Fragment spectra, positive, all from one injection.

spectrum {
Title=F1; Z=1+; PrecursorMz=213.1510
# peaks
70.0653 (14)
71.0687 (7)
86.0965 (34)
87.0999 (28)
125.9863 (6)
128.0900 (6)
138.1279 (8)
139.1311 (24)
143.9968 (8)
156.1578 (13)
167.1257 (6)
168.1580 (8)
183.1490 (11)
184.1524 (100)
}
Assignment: Not annotated. Observed at 6.6 min.

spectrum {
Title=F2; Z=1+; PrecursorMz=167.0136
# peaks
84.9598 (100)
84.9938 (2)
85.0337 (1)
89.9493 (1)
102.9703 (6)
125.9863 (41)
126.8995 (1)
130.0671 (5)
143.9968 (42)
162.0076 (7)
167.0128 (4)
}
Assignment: Likely inorganic or metal-containing ion. Confidence 0.80. Observed at 8.7 min.

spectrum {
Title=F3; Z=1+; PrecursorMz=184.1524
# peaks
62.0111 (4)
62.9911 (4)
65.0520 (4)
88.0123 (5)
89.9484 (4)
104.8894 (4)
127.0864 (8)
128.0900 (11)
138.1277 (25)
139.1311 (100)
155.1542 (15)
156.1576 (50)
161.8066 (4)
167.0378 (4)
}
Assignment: Tentative composition C10H19N2O+. What was isolated is the M+1 isotope of that ion. Observed at 6.6 min.

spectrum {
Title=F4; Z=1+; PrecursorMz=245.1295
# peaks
59.9442 (5)
89.9434 (6)
120.0809 (100) "C8H10N+"
125.9101 (8)
131.0495 (11) "C9H7O+"
158.8777 (6)
198.0006 (6)
203.1038 (5)
207.7593 (8)
217.1335 (69) "C13H17N2O+"
218.1388 (7)
222.9453 (5)
228.8468 (5)
240.7960 (6)
}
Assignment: C14H17N2O2+; most likely C14H16N2O2 as [M+H]+. No structure assigned. Likely class: Carboxylic acids and derivatives. A better scan would help confirm this. Confidence 0.78. Observed at 7.5 min.
Possible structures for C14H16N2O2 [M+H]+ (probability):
- cyclo(L-Phe-D-Pro), O=C1NC(Cc2ccccc2)C(=O)N2CCCC12 0.31
- other 0.69

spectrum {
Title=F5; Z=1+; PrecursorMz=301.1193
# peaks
73.9805 (3)
89.9503 (4)
91.9568 (3)
169.0336 (3)
207.7635 (3)
211.0867 (33) "C13H11N2O+"
223.0873 (6) "C14H11N2O+"
235.0864 (17) "C15H11N2O+"
239.0815 (100) "C14H11N2O2+"
240.0845 (5)
246.1929 (3)
247.0865 (17) "C16H11N2O+"
265.0967 (18) "C16H13N2O2+"
284.0661 (10)
}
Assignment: Tentatively 3,4,5-trihydroxy-1-(9H-pyrido[3,4-b]indol-1-yl)pentan-1-one, O=C(CC(O)C(O)CO)c1nccc2c1[nH]c1ccccc12 (C16H16N2O4, [M+H]+). Likely class: Harmala alkaloids. Confidence 0.54. Observed at 5.9 min.
Possible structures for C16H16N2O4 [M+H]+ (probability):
- 3,4,5-trihydroxy-1-(9H-pyrido[3,4-b]indol-1-yl)pentan-1-one, O=C(CC(O)C(O)CO)c1nccc2c1[nH]c1ccccc12 0.54
- 3,4,5-trihydroxy-2-(9H-pyrido[3,4-b]indol-1-yl)pentanal, O=CC(c1nccc2c1[nH]c1ccccc12)C(O)C(O)CO 0.08
- other 0.38

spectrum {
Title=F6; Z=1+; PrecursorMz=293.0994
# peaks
81.9323 (3)
86.0521 (3)
89.9497 (3)
123.9565 (2)
130.9587 (3)
132.0656 (33) "C5H10NO3+"
134.0993 (3)
139.0721 (2)
160.0605 (100) "C6H10NO4+"
247.0924 (12) "C9H15N2O6+"
250.7965 (3)
257.2827 (2)
264.0298 (2)
284.0654 (9)
}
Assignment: Likely EDTA, O=C(O)CN(CCN(CC(=O)O)CC(=O)O)CC(=O)O or a close isomer (C10H16N2O8, [M+H]+). Likely class: Carboxylic acids and derivatives. Confidence 0.83. Observed at 8.6 min.
Possible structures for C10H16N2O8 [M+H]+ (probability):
- EDTA, O=C(O)CN(CCN(CC(=O)O)CC(=O)O)CC(=O)O 0.46
- other 0.54

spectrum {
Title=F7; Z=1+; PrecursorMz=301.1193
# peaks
89.9503 (8)
107.0238 (5) "C5H3N2O+"
121.8630 (5)
203.1813 (6)
211.0863 (32) "C13H11N2O+"
217.2727 (6)
223.0868 (11) "C14H11N2O+"
235.0861 (21) "C15H11N2O+"
239.0813 (100) "C14H11N2O2+"
240.0840 (7)
247.0861 (23) "C16H11N2O+"
265.0972 (18) "C16H13N2O2+"
266.1187 (5)
284.0660 (19)
}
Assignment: Tentatively 3,4,5-trihydroxy-1-(9H-pyrido[3,4-b]indol-1-yl)pentan-1-one, O=C(CC(O)C(O)CO)c1nccc2c1[nH]c1ccccc12 (C16H16N2O4, [M+H]+). Likely class: Harmala alkaloids. Confidence 0.53. Observed at 6.4 min.
Possible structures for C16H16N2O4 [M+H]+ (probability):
- 3,4,5-trihydroxy-1-(9H-pyrido[3,4-b]indol-1-yl)pentan-1-one, O=C(CC(O)C(O)CO)c1nccc2c1[nH]c1ccccc12 0.53
- 3,4,5-trihydroxy-2-(9H-pyrido[3,4-b]indol-1-yl)pentanal, O=CC(c1nccc2c1[nH]c1ccccc12)C(O)C(O)CO 0.08
- other 0.39

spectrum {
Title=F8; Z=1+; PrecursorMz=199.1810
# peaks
54.0718 (2)
75.0792 (2)
86.0968 (10) "C5H12N+"
89.9487 (2)
93.9283 (2)
97.9462 (2)
118.1597 (2)
130.0976 (2)
154.1596 (100) "C10H20N+"
155.1628 (9)
166.1019 (2)
176.2110 (2)
178.1711 (2)
192.1586 (2)
}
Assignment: Tentative composition C11H23N2O+. Likely class: Carboxylic acids and derivatives. A better scan would help confirm this. Confidence 0.71. Observed at 10.2 min.

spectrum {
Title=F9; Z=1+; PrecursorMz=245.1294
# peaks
89.9232 (2)
89.9332 (3)
89.9481 (4)
120.0812 (100) "C8H10N+"
121.0845 (5)
131.0497 (3)
144.8736 (2)
168.9761 (2)
172.1131 (3)
199.0959 (3)
200.1071 (3)
207.2028 (2)
217.1341 (59) "C13H17N2O+"
226.2183 (2)
}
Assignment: Composition C14H17N2O2+; not identified further. A better scan would help confirm this. Confidence 0.97. Observed at 8.1 min.

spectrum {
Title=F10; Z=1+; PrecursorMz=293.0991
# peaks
89.9490 (4)
125.9060 (2)
132.0657 (28) "C5H10NO3+"
132.8478 (2)
160.0605 (100) "C6H10NO4+"
207.7604 (4)
221.1528 (3)
225.9448 (2)
237.1108 (3)
239.7652 (2)
240.1140 (3)
247.0921 (14) "C9H15N2O6+"
257.2774 (4)
284.0660 (10)
}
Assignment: Tentative composition C10H17N2O8+. The call may need more than this one scan. Confidence 0.65. Observed at 7.1 min.
Possible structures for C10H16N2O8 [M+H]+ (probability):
- EDTA, O=C(O)CN(CCN(CC(=O)O)CC(=O)O)CC(=O)O 0.42
- other 0.58

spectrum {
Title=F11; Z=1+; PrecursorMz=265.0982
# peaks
89.9475 (8)
169.9558 (5)
200.0767 (8)
206.0844 (100) "C14H10N2+•"
206.7556 (5)
207.0858 (10)
207.0928 (24) "C14H11N2+"
207.7535 (5)
208.0951 (6)
218.0881 (9)
219.0920 (14) "C15H11N2+"
235.0876 (20) "C15H11N2O+"
249.9950 (4)
265.0978 (21) "C16H13N2O2+ (precursor)"
}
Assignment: C16H13N2O2+; most likely C16H12N2O2 as [M+H]+. No structure assigned. A better scan would help confirm this. Confidence 0.84. Observed at 8.2 min.

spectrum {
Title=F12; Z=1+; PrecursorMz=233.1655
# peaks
52.9580 (6)
58.9442 (6)
89.9485 (10)
93.0585 (5)
120.0813 (41) "C8H10N+"
125.1516 (7)
184.2034 (6)
188.1440 (100) "C13H18N+"
190.8156 (6)
198.8931 (6)
207.7579 (8)
208.1332 (7)
213.0250 (7)
213.0996 (6)
}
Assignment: Tentative composition C14H21N2O+. Confidence 0.68. Observed at 10.8 min.

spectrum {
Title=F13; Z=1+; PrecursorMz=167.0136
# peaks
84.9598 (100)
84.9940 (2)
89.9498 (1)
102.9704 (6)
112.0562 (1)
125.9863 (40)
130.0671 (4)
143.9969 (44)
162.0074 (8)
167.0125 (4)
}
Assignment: Likely inorganic or metal-containing ion. Confidence 0.80. Observed at 7.1 min.

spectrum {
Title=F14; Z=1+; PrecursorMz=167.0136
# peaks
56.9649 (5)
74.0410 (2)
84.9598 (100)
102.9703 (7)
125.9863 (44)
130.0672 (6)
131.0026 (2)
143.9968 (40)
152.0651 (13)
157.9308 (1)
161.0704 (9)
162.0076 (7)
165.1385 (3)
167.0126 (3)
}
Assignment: Likely inorganic or metal-containing ion. Confidence 0.80. Observed at 6.4 min.

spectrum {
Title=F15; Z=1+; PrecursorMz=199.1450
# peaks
72.0811 (7) "C4H10N+"
89.9495 (4)
111.1052 (3)
125.0028 (3)
125.0713 (3)
126.1280 (29) "C8H16N+"
143.8689 (4)
153.1025 (9) "C8H13N2O+"
154.1228 (27) "C9H16NO+"
158.0031 (39)
171.1493 (100) "C9H19N2O+"
176.0135 (21)
176.0663 (3)
185.0706 (27)
}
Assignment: C10H19N2O2+; most likely C10H18N2O2 as [M+H]+. No structure assigned. Confidence 0.77. Observed at 6.2 min.
Possible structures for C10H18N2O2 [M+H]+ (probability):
- 3,6-Diisopropylpiperazine-2,5-dione, CC(C)C1NC(=O)C(C(C)C)NC1=O 0.30
- other 0.70

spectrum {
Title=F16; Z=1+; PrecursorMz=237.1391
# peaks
63.0042 (6)
89.9469 (11)
91.0549 (18) "C7H7+"
106.9832 (7)
127.0743 (7)
150.8771 (7)
156.9830 (6)
159.0921 (100) "C10H11N2+"
160.0961 (9)
174.9536 (6)
195.9794 (6)
199.0676 (7)
205.7589 (6)
207.7574 (14)
}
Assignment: Tentative composition C16H17N2+. Confidence 0.69. Observed at 8.2 min.

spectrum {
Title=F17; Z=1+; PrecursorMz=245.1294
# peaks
89.9495 (5)
105.0355 (4)
111.0962 (4)
120.0811 (100) "C8H10N+"
121.0849 (5)
131.0499 (4) "C9H7O+"
154.1500 (4)
166.9277 (4)
172.1122 (6) "C12H14N+"
197.1276 (4)
217.1338 (59) "C13H17N2O+"
218.1365 (9)
224.9125 (4)
230.0329 (4)
}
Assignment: C14H17N2O2+; most likely C14H16N2O2 as [M+H]+. No structure assigned. Likely class: Carboxylic acids and derivatives. A better scan would help confirm this. Confidence 0.74. Observed at 8.5 min.
Possible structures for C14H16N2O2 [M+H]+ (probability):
- cyclo(L-Phe-D-Pro), O=C1NC(Cc2ccccc2)C(=O)N2CCCC12 0.24
- CC1C(=O)N2CCCC2C(=O)N1c1ccccc1 0.03
- other 0.73

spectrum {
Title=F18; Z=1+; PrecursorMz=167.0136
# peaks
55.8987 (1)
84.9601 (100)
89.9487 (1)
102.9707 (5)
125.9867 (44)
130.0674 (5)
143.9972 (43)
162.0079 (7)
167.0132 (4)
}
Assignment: Likely inorganic or metal-containing ion. Confidence 0.80. Observed at 9.8 min.

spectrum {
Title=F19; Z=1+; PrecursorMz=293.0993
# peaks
81.1006 (3)
92.0188 (3)
125.9097 (3)
132.0662 (30) "C5H10NO3+"
151.1101 (3)
160.0612 (100) "C6H10NO4+"
160.9236 (3)
161.0646 (6)
247.0937 (10) "C9H15N2O6+"
249.9336 (3)
249.9982 (3)
256.7220 (3)
272.2670 (3)
284.0659 (13)
}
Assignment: Tentative composition C10H17N2O8+. The call may need more than this one scan. Confidence 0.62. Observed at 10.7 min.
Possible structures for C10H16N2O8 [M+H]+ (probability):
- EDTA, O=C(O)CN(CCN(CC(=O)O)CC(=O)O)CC(=O)O 0.42
- other 0.58

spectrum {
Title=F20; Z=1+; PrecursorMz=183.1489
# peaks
50.0048 (3)
64.0221 (4)
72.9460 (3)
73.0823 (4)
77.0258 (4)
87.0822 (4)
89.9502 (6)
95.8792 (4)
125.9097 (4)
126.8932 (4)
138.1277 (100) "C9H16N+"
144.1313 (4)
144.9615 (4)
155.1541 (88) "C9H19N2+"
}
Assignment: Tentative composition C10H19N2O+. A better scan would help confirm this. Confidence 0.55. Observed at 6.0 min.

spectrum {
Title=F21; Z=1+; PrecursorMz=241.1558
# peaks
62.9688 (1)
86.0967 (2)
89.9504 (2)
98.0969 (2)
103.1100 (2)
114.0915 (22) "C6H12NO+"
118.0818 (1)
119.9381 (1)
139.9065 (1)
174.8353 (2)
209.8890 (1)
213.1597 (100) "C11H21N2O2+"
214.1635 (2)
234.9614 (3)
}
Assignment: Tentative composition C12H21N2O3+. Likely class: Carboxylic acids and derivatives. Confidence 0.68. Observed at 9.0 min.

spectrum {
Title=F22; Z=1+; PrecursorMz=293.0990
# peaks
89.9482 (3)
99.0590 (2)
100.9684 (2)
109.9936 (3)
132.0659 (28) "C5H10NO3+"
138.9215 (3)
160.0609 (100) "C6H10NO4+"
161.0638 (4)
209.8265 (2)
247.0929 (12) "C9H15N2O6+"
249.9969 (3)
257.3211 (3)
284.0667 (9)
289.0050 (3)
}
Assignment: Tentative composition C10H17N2O8+. The call may need more than this one scan. Confidence 0.67. Observed at 9.9 min.
Possible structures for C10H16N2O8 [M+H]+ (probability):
- EDTA, O=C(O)CN(CCN(CC(=O)O)CC(=O)O)CC(=O)O 0.48
- other 0.52

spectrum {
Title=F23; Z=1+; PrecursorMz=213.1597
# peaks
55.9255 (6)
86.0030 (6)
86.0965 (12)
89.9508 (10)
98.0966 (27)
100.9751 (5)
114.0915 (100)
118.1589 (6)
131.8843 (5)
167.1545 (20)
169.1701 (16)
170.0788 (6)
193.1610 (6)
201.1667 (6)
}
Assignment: Losses from the precursor: CO2 to 169.1701, CH2O2 to 167.1545. Candidate ion formulas, none certain: C11H21N2O2+ (score 0.29, explains 55%). Observed at 9.0 min.

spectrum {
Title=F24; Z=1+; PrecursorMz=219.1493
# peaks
66.0981 (5)
70.8960 (6)
89.9509 (9)
102.0027 (5)
106.1270 (5)
120.0810 (62) "C8H10N+"
125.9079 (6)
129.9574 (6)
130.0955 (5)
139.8477 (6)
143.8731 (6)
165.9754 (6)
173.0629 (6)
174.1279 (100) "C12H16N+"
}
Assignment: Tentative composition C13H19N2O+. Likely class: Carboxylic acids and derivatives. A better scan would help confirm this. Confidence 0.88. Observed at 9.3 min.
Possible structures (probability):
- 3-benzyl-6,6-dimethylpiperazin-2-one, CC1(C)CNC(Cc2ccccc2)C(=O)N1 as [M+H]+ 0.12
- 2-[(2-hydroxy-2-phenylethyl)amino]-3-methylbutanamide, CC(C)C(NCC(O)c1ccccc1)C(N)=O as [M+H-H2O]+ 0.03
- other 0.85

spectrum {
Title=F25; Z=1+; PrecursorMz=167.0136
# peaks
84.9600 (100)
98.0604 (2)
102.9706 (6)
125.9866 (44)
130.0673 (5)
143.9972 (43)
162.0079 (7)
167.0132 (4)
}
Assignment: Likely inorganic or metal-containing ion. Confidence 0.80. Observed at 8.0 min.

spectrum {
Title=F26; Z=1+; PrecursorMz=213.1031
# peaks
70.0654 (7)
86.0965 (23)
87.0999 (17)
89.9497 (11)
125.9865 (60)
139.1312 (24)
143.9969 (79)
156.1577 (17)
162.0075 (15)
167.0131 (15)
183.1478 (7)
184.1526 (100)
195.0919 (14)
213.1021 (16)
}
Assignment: Tentative composition C13H13N2O+. The call may need more than this one scan. Much of the strong signal is not assigned to this ion. Observed at 6.4 min.

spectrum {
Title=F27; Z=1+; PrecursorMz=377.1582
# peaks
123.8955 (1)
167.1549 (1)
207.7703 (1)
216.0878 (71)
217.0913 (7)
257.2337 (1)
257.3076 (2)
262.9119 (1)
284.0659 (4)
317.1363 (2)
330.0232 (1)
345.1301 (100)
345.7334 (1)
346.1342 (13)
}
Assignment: Unknown. Observed at 5.9 min.

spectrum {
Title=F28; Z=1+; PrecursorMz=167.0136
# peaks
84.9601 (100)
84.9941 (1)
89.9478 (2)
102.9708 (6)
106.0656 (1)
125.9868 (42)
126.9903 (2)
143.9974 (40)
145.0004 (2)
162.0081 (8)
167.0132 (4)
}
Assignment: Likely inorganic or metal-containing ion. Confidence 0.80. Observed at 11.0 min.

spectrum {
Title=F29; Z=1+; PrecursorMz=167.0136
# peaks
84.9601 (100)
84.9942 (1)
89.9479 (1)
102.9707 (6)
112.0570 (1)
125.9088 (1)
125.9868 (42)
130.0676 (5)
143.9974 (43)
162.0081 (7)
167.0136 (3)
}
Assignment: Likely inorganic or metal-containing ion. Confidence 0.80. Observed at 10.6 min.

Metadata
Organism listed for the study: Actinobacteria
Dataset: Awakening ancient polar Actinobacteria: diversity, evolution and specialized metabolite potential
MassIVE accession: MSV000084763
